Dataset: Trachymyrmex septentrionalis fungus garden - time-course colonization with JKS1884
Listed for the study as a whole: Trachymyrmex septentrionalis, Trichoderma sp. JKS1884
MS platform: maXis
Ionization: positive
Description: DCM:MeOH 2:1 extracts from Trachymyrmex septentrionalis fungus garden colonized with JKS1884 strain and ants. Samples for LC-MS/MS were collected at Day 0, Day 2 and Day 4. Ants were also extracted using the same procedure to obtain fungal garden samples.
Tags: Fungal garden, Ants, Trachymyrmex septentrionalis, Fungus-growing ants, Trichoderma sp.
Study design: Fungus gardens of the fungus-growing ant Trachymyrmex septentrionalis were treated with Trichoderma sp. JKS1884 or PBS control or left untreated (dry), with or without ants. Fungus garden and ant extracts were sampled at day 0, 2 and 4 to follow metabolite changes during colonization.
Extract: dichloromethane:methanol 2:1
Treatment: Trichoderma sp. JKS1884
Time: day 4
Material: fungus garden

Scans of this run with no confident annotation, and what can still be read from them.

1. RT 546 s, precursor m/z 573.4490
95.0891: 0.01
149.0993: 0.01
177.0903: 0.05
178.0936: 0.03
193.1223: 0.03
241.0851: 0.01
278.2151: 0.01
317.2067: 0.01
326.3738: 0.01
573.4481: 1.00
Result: Ion formula probably C34H62NaO5+. A better scan would help confirm this.

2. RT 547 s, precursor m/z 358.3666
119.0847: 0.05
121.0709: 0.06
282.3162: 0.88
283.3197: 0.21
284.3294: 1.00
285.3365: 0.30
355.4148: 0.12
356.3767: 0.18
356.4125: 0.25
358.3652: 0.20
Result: Composition C22H48NO2+; not identified further. A better scan would help confirm this.

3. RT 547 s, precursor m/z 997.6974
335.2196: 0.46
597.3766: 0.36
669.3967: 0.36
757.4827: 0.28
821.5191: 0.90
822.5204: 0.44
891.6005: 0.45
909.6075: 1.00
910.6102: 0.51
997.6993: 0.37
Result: Ion formula probably C61H99NaO7P+. Another ion of the same compound would help confirm this.

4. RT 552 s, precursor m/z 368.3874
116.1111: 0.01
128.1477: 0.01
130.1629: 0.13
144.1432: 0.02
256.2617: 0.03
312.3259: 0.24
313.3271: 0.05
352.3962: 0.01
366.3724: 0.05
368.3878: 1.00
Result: Ion formula probably C24H50NO+. A better scan would help confirm this.

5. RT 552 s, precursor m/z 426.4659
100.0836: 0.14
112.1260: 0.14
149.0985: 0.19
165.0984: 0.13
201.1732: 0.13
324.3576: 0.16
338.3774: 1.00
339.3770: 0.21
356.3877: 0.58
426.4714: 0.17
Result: Ion formula probably C28H60NO+. A better scan would help confirm this.

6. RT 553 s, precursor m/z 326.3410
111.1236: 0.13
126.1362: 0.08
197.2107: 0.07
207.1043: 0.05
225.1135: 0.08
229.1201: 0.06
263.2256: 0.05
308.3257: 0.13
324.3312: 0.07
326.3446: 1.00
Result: Ion formula probably C21H44NO+.

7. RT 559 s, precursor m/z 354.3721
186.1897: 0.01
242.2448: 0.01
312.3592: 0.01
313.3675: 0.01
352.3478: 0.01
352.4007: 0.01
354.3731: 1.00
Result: Composition C23H48NO+; not identified further. A better scan would help confirm this.

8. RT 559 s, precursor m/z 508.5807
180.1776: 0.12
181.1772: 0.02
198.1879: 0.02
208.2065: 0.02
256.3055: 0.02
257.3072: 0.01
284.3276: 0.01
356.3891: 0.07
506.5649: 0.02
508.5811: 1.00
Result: Composition C35H74N+; not identified further. A better scan would help confirm this.

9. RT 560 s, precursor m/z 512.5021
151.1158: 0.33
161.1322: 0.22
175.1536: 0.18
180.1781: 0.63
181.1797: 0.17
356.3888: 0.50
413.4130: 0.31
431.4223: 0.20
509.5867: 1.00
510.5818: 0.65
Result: Ion formula probably C32H66NO3+. Some main peaks are unassigned, so the spectrum may be mixed.

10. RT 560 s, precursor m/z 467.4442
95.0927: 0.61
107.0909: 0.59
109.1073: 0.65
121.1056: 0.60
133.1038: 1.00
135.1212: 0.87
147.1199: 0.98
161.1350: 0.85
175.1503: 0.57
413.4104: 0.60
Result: No confident match or formula.

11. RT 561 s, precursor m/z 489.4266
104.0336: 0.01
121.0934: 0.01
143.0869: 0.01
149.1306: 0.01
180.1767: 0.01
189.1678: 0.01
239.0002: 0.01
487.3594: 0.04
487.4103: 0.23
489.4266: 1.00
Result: Ion formula probably C30H58NaO3+. Another ion of the same compound would help confirm this.

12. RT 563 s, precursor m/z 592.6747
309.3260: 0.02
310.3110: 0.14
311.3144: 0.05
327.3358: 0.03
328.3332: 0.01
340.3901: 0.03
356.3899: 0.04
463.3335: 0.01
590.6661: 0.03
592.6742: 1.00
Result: Ion formula probably C41H86N+.

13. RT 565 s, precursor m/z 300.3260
110.0837: 0.07
119.0857: 0.08
160.0865: 0.06
241.1986: 0.09
254.2570: 0.09
254.2855: 1.00 (C17H36N+ (C2H6O lost))
255.1768: 0.08
255.2896: 0.29
298.3431: 0.28
300.3273: 0.16 (precursor)
Result: Ion C19H42NO+, likely [M+H]+ of C19H41NO; structure open. A better scan would help confirm this.

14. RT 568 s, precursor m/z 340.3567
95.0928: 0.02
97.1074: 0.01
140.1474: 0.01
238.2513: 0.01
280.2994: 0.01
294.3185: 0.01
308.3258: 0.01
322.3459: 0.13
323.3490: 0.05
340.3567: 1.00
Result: Composition C22H46NO+; not identified further. A better scan would help confirm this.

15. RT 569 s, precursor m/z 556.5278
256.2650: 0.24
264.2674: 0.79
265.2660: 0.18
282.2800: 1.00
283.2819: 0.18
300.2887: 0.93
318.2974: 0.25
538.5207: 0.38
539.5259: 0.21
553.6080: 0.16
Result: Composition C34H70NO4+; not identified further. A better scan would help confirm this.
